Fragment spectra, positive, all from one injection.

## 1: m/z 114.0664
57.927|2
86.072|13 "C3H8N3+ loss of CO"
104.082|3
105.917|2
114.066|100 "precursor"
Call: Tentative composition C4H8N3O+. May be an in-source fragment. It comes off at 107 s. Collision energy 57.

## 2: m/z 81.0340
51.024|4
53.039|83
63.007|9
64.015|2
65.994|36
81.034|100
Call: Neutral losses: CO to 53.039. Small ions: 53.039 C4H5+. No formula scored well. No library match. It comes off at 110 s. Collision energy 57.

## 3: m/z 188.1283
56.050|2
58.066|4
68.050|2
69.070|2
70.066|3
72.081|2
74.061|3
82.066|7 "C5H8N+"
86.061|21 "C4H8NO+"
100.076|8 "C5H10NO+ loss of C4H8O2"
142.123|100 "C8H16NO+ loss of CH2O2"
188.130|7 "precursor"
Call: [M+H]+ of C9H17NO3; probably 4-methyl-2-(2-oxopropylamino)pentanoic acid, CC(=O)CNC(CC(C)C)C(=O)O or a near isomer. It comes off at 108 s. Collision energy 57.
Ranked candidates for C9H17NO3 [M+H]+: 4-methyl-2-(2-oxopropylamino)pentanoic acid, CC(=O)CNC(CC(C)C)C(=O)O: 75%; CC(C)CC(NC(C)C=O)C(=O)O: 6%; not listed: 19%

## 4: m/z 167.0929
54.034|17 "C3H4N+"
58.066|5 "C3H8N+"
80.050|2
81.045|100 "C4H5N2+ loss of C3H6N2O"
95.061|7 "C5H7N2+ loss of C2H4N2O"
107.061|5 "C6H7N2+ loss of CH4N2O"
108.069|4
109.077|2
121.076|4
121.085|4
122.072|41 "C6H8N3+ loss of CH3NO"
135.092|14
136.100|11
137.108|21
139.098|52 "C6H11N4+ loss of CO"
140.082|3
149.108|15
167.093|92 "precursor"
Call: [M+H]+ of C7H10N4O; best candidate, uncertain: 4-amino-5-formamidomethyl-2-methylpyrimidine, Cc1ncc(CNC=O)c(N)n1. It comes off at 107 s. Collision energy 57.
Ranked candidates for C7H10N4O [M+H]+: 4-amino-5-formamidomethyl-2-methylpyrimidine, Cc1ncc(CNC=O)c(N)n1: 65%; not listed: 35%

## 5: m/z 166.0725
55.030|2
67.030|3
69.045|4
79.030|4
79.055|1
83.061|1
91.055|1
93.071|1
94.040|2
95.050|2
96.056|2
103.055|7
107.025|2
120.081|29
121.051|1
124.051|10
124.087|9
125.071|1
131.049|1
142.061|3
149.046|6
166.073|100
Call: Composition C6H8N5O+; not identified further. It comes off at 113 s. Collision energy 57.

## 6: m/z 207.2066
58.066|2
60.081|10 "C3H10N+"
104.107|100 "C5H14NO+"
124.087|2
165.114|4
Call: Tentative composition C10H27N2O2+. It comes off at 110 s. Collision energy 57.

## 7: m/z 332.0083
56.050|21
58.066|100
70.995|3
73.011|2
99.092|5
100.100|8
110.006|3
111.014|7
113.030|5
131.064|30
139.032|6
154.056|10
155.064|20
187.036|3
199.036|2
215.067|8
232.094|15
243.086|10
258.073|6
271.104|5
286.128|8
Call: Small ions: 99.092 C5H11N2+, 58.066 C3H8N+, 56.050 C3H6N+. Formula candidates: C15H11ClN3S2+ (57% of fragment height). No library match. The spectrum may be mixed. It comes off at 106 s. Collision energy 57.

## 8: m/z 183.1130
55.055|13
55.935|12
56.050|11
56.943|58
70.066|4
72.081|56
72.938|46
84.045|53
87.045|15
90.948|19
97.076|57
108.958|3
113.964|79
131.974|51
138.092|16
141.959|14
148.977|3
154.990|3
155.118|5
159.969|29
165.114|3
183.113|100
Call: Composition C9H15N2O2+; not identified further. This scan alone may not settle the call. The spectrum may be mixed. It comes off at 117 s. Collision energy 57.

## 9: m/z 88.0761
53.039|78 "C4H5+ loss of H2O + NH3"
54.948|3
59.037|6
70.066|42 "C4H8N+ loss of H2O"
71.050|100 "C4H7O+ loss of NH3"
88.076|62 "precursor"
Call: C4H10NO+; most likely C4H9NO as [M+H]+. No structure assigned. The spectrum may be mixed. It comes off at 114 s. Collision energy 57.
Ranked candidates for C4H9NO [M+H]+: 4-Aminobutanal, NCCCC=O: 38%; 1-amino-2-methylprop-2-en-1-ol, C=C(C)C(N)O: 6%; not listed: 56%

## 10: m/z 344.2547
55.055|9 "C4H7+"
57.058|2
69.070|5 "C5H9+"
72.081|46 "C4H10N+"
86.097|100 "C5H12N+"
185.165|43 "C10H21N2O+"
199.181|27 "C11H23N2O+"
213.160|36 "C11H21N2O2+"
227.175|20 "C12H23N2O2+"
231.170|5 "C11H23N2O3+"
245.186|6 "C12H25N2O3+ loss of C5H9NO"
344.253|3 "precursor"
Call: [M+H]+ of C17H33N3O4; a weak lead is Val-Leu-Ile, CCC(C)C(NC(=O)C(CC(C)C)NC(=O)C(N)C(C)C)C(=O)O or something close to it. Class: Polypeptides. It comes off at 118 s. Collision energy 57.
Ranked candidates for C17H33N3O4 [M+H]+: Val-Ile-Ile, CCC(C)C(NC(=O)C(NC(=O)C(N)C(C)C)C(C)CC)C(=O)O: 6%; Val-Ile-Leu, CCC(C)C(NC(=O)C(N)C(C)C)C(=O)NC(CC(C)C)C(=O)O: 4%; Val-Leu-Ile, CCC(C)C(NC(=O)C(CC(C)C)NC(=O)C(N)C(C)C)C(=O)O: 3%; not listed: 87%

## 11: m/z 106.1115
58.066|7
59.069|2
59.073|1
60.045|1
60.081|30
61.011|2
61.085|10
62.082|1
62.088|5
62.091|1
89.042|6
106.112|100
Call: Small ions: 60.081 C3H10N+. No formula scored well. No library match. It comes off at 109 s. Collision energy 57.

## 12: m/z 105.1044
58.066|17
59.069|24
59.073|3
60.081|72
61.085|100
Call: Small ions: 60.081 C3H10N+, 58.066 C3H8N+. No formula scored well. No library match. The spectrum may be mixed. It comes off at 107 s. Collision energy 57.

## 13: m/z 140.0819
54.034|9 "C3H4N+ loss of C3H6N2O"
54.948|2
57.936|1
70.942|1
71.061|7 "C3H7N2+ loss of C3H3NO"
81.045|57 "C4H5N2+ loss of C2H5NO"
96.064|2
99.056|4 "C4H7N2O+ loss of C2H3N"
111.969|1
116.972|2
122.071|13 "C6H8N3+ loss of H2O"
125.058|1
129.979|1
140.082|100 "precursor"
Call: Likely 4-Amino-5-hydroxymethyl-2-methylpyrimidine, Cc1ncc(CO)c(=N)[nH]1 (C6H9N3O, [M+H]+). It comes off at 112 s. Collision energy 57.
Ranked candidates for C6H9N3O [M+H]+: 4-Amino-5-hydroxymethyl-2-methylpyrimidine, Cc1ncc(CO)c(=N)[nH]1: 72%; not listed: 28%

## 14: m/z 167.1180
54.034|11 "C3H4N+"
58.066|2
81.045|70 "C4H5N2+ loss of C5H10O"
95.061|6 "C5H7N2+ loss of C4H8O"
107.061|3 "C6H7N2+ loss of C3H8O"
108.069|4
109.077|2
121.076|3 "C7H9N2+ loss of C2H6O"
121.085|3
122.072|30
123.092|2
135.092|12 "C8H11N2+ loss of CH4O"
136.100|8 "C8H12N2+•"
137.108|15 "C8H13N2+ loss of CH2O"
139.098|37
140.083|1
149.107|10 "C9H13N2+ loss of H2O"
167.119|100 "precursor"
Call: C9H15N2O+; most likely C9H14N2O as [M+H]+. No structure assigned. The spectrum may be mixed. It comes off at 108 s. Collision energy 57.

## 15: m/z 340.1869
56.050|4
70.066|100 "C4H8N+"
84.045|33 "C4H6NO+"
86.097|30 "C5H12N+"
116.071|8 "C5H10NO2+"
132.102|29 "C6H14NO2+"
181.097|22 "C9H13N2O2+"
209.092|27 "C10H13N2O3+"
229.156|2
Call: [M+H]+ of C16H25N3O5; a weak lead is CCC(C)C(NC(=O)C1CCC(=O)N1)C(=O)N1CCCC1C(=O)O or something close to it. It comes off at 112 s. Collision energy 57.
Ranked candidates for C16H25N3O5 [M+H]+: CCC(C)C(NC(=O)C1CCC(=O)N1)C(=O)N1CCCC1C(=O)O: 6%; CC(C)CC(NC(=O)C1CCCN1C(=O)C1CCC(=O)N1)C(=O)O (in silico): 3%; CCC(C)C(NC(=O)C1CCCN1C(=O)C1CCC(=O)N1)C(=O)O (in silico): 3%; not listed: 88%

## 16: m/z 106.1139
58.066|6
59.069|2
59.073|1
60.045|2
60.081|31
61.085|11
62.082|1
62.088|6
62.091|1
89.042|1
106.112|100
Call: [M]+ of C5H14NO; best candidate, uncertain: Choline, C[N+](C)(C)CCO. The selected precursor is its M+2 isotope peak. It comes off at 109 s. Collision energy 57.

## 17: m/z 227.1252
114.067|100 "C4H8N3O+"
Call: Composition C8H15N6O2+; not identified further. It comes off at 108 s. Collision energy 57.

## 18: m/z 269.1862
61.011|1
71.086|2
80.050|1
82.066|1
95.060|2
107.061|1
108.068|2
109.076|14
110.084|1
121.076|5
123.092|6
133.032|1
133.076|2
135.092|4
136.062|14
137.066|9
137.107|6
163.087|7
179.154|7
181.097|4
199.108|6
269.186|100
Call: Small ions: 137.107 C8H13N2+, 135.092 C8H11N2+, 123.092 C7H11N2+, 121.076 C7H9N2+, 109.076 C6H9N2+, 107.061 C6H7N2+, 95.060 C5H7N2+, 82.066 C5H8N+, 80.050 C5H6N+, 71.086 C5H11+. No formula scored well. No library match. It comes off at 115 s. Collision energy 57.

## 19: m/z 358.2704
69.070|6 "C5H9+"
86.097|100 "C5H12N+"
116.071|2
199.181|43 "C11H23N2O+"
227.176|36 "C12H23N2O2+"
245.186|9 "C12H25N2O3+"
358.270|2 "precursor"
Call: C18H36N3O4+; most likely C18H35N3O4 as [M+H]+. No structure assigned. It comes off at 113 s. Collision energy 57.
Ranked candidates for C18H35N3O4 [M+H]+: Leu-leu-leu, CC(C)CC(N)C(=O)NC(CC(C)C)C(=O)NC(CC(C)C)C(=O)O: 15%; Ile-Ile-Ile, CCC(C)C(N)C(=O)NC(C(=O)NC(C(=O)O)C(C)CC)C(C)CC: 4%; not listed: 81%

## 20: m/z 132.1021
69.070|8 "C5H9+ loss of CH5NO2"
86.097|100 "C5H12N+ loss of CH2O2"
132.102|2 "precursor"
Call: [M+H]+ of C6H13NO2; a weak lead is Isoleucine, CCC(C)C(N)C(=O)O or something close to it. It comes off at 111 s. Collision energy 57.
Ranked candidates for C6H13NO2 [M+H]+: Isoleucine, CCC(C)C(N)C(=O)O: 53%; Leucine, CC(C)CC(N)C(=O)O: 9%; Norleucine, CCCCC(N)C(=O)O: 3%; not listed: 35%

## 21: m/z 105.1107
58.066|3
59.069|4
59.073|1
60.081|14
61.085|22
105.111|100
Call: Composition C5H14NO+; not identified further. The selected precursor is its M+1 isotope peak. It comes off at 107 s. Collision energy 57.

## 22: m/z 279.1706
86.097|6 "C5H12N+"
91.055|4 "C7H7+"
93.070|3
95.050|5 "C6H7O+"
103.055|24 "C8H7+"
120.081|100 "C8H10N+"
132.102|3
233.165|3
279.171|12 "precursor"
Call: [M+H]+ of C15H22N2O3; a weak lead is 2-[[(2S)-2-amino-3-phenylpropanoyl]amino]hexanoic acid, CCCCC(NC(=O)C(N)Cc1ccccc1)C(=O)O or something close to it. It comes off at 114 s. Collision energy 57.

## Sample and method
Mass spectrometer: Thermo Q Exactive HF hybrid Orbitrap
Medium: Brain Heart Infusion
Dose: 20 µM
Material: bacterial growth medium
Run type: medium control
Treatment: Nizatidine
Run details: chromatography: HILIC; ACQUITY UPLC BEH Amide (150 x 2.1mm,1.7um)
Study: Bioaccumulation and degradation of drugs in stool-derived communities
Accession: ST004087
